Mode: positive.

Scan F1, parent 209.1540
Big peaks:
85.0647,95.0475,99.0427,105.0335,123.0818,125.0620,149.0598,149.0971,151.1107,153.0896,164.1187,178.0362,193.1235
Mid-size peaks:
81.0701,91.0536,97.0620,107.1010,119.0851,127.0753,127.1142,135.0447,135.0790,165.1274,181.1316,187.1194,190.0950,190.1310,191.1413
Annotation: The ion is C13H21O2+. A better scan would help confirm this. Retention time: 171 s.

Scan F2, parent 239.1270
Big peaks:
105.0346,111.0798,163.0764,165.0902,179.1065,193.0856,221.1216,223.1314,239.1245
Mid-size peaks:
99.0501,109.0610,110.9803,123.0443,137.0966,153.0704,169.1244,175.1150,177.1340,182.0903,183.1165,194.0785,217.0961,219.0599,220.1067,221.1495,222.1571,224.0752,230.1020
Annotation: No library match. No formula scored well. Losses from the precursor: C2H6O to 193.0856, C2H4O2 to 179.1065. Low-mass fragments fit 137.0966 C9H13O+. Retention time: 155 s.

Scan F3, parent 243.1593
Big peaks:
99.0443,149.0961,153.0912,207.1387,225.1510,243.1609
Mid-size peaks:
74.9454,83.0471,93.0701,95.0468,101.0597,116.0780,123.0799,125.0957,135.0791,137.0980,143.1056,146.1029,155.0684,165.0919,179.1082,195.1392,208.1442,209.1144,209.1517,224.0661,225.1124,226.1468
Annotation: Ion formula probably C13H23O4+. Retention time: 150 s.
Assigned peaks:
243.1609 precursor
207.1387 C13H19O2+ (loss of 2 H2O)
195.1392 C12H19O2+ (loss of CH4O2)
165.0919 C10H13O2+ (loss of C3H10O2)
153.0912 C9H13O2+ (loss of C4H10O2)
149.0961 C10H13O+ (loss of C3H10O3)
125.0957 C8H13O+
123.0799 C8H11O+
101.0597 C5H9O2+
99.0443 C5H7O2+
93.0701 C7H9+

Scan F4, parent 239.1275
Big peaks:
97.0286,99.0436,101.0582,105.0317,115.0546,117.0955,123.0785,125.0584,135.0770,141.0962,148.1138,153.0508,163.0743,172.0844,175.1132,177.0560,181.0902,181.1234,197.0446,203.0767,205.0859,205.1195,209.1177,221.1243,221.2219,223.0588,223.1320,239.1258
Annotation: Ion formula probably C13H19O4+. Some main peaks are unassigned, so the spectrum may be mixed. Retention time: 149 s.

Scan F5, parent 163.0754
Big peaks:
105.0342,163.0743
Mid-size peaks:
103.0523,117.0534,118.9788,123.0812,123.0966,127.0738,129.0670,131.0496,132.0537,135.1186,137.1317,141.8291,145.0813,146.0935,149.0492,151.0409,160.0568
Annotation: C10H11O2+; most likely C10H10O2 as [M+H]+. No structure assigned. Retention time: 146 s.

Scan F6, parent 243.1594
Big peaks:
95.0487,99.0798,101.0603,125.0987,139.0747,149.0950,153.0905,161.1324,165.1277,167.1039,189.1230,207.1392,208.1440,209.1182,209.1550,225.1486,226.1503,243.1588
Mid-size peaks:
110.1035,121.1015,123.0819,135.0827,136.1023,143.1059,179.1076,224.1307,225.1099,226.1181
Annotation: C13H23O4+; most likely C13H22O4 as [M+H]+. No structure assigned. Retention time: 151 s.

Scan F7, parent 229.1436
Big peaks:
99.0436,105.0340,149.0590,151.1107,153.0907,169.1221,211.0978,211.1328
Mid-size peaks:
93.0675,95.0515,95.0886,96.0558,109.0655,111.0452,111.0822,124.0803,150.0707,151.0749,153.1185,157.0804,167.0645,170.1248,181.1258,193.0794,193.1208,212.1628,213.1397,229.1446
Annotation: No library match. No formula scored well. Losses from the precursor: H2O to 211.1328, 2 H2O to 193.1208, C2H4O2 to 169.1221. Low-mass fragments fit 109.0655 C7H9O+. Retention time: 144 s.

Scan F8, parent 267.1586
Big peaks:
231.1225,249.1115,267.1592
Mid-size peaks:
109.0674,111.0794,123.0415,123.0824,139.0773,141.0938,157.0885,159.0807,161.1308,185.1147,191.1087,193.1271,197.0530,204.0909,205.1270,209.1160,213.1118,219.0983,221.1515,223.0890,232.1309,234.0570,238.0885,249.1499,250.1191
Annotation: Ion formula probably C15H23O4+. A better scan would help confirm this. Retention time: 158 s.

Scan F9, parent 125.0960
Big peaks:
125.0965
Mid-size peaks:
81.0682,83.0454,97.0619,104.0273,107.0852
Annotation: C8H13O+; most likely C8H12O as [M+H]+. No structure assigned. Retention time: 153 s.

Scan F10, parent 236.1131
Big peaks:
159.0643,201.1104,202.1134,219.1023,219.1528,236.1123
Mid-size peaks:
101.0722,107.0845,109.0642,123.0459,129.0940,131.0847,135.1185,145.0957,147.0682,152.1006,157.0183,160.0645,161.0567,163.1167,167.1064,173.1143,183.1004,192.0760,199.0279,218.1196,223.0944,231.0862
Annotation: Ion formula probably C9H18NO6+. A better scan would help confirm this. Some main peaks are unassigned, so the spectrum may be mixed. Retention time: 172 s.

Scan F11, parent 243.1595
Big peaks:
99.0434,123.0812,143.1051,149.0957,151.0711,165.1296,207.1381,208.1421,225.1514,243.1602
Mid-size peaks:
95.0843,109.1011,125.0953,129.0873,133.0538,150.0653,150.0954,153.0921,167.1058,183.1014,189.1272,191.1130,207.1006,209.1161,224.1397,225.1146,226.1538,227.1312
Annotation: Ion formula probably C13H23O4+. A better scan would help confirm this. Retention time: 148 s.

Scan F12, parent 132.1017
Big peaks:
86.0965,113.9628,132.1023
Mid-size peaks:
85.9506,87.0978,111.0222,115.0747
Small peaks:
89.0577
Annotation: The ion is C6H14NO2+. A better scan would help confirm this. Retention time: 157 s.

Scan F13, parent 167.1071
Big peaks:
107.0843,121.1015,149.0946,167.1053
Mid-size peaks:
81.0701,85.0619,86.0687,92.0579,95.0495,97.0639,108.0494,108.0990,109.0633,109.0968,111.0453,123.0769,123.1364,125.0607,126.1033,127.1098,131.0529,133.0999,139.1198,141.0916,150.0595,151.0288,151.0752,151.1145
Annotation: The ion is C10H15O2+. Retention time: 160 s.

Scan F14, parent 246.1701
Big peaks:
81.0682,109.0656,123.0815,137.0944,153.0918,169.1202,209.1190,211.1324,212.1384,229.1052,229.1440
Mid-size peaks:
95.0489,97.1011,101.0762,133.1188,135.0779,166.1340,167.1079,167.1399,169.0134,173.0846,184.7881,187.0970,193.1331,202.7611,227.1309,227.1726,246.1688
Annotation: The ion is C12H24NO4+. Some main peaks are unassigned, so the spectrum may be mixed. Retention time: 146 s.

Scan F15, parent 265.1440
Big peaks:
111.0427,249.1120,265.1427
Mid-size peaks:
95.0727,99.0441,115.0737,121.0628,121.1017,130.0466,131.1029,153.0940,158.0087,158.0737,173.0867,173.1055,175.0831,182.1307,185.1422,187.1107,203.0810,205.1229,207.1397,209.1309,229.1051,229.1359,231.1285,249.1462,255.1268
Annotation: C15H21O4+; most likely C15H20O4 as [M+H]+. No structure assigned. Retention time: 148 s.

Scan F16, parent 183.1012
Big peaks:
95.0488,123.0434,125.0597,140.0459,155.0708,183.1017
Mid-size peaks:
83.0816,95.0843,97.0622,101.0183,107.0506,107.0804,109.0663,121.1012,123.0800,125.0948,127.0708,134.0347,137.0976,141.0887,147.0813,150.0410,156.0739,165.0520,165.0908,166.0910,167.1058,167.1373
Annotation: C10H15O3+; most likely C10H14O3 as [M+H]+. No structure assigned. Retention time: 152 s.
Assigned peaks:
183.1017 precursor
165.0908 C10H13O2+ (loss of H2O)
155.0708 C8H11O3+ (loss of C2H4)
147.0813 C10H11O+ (loss of 2 H2O)
140.0459 C7H8O3+•
125.0597 C7H9O2+ (loss of C3H6O)
123.0800 C8H11O+ (loss of C2H4O2)
123.0434 C7H7O2+ (loss of C3H8O)
121.1012 C9H13+ (loss of CH2O3)
95.0488 C6H7O+ (loss of C4H8O2)

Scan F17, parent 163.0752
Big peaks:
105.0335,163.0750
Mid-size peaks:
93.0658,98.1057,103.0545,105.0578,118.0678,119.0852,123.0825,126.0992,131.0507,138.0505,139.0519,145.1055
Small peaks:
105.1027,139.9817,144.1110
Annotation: C10H11O2+; most likely C10H10O2 as [M+H]+. No structure assigned. Retention time: 167 s.

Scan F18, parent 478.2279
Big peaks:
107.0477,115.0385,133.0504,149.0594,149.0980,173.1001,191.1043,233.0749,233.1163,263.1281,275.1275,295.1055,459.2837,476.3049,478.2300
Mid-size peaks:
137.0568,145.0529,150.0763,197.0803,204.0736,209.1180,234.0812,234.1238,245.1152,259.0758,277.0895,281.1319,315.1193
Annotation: The ion is C21H36NO11+. A better scan would help confirm this. Retention time: 156 s.

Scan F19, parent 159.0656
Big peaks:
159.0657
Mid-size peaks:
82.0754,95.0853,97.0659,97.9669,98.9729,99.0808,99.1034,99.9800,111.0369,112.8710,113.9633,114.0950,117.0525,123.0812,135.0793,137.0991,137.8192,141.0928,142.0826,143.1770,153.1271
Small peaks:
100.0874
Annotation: The ion is C7H11O4+. A better scan would help confirm this. Retention time: 175 s.

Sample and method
Organism or sample type: Homo sapiens
Acquired on: maXis
Preparation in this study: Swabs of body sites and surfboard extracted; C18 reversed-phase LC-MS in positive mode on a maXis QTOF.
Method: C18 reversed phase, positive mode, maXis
Material: surfboard surface swab
Project: Surferbiome Ireland
Repository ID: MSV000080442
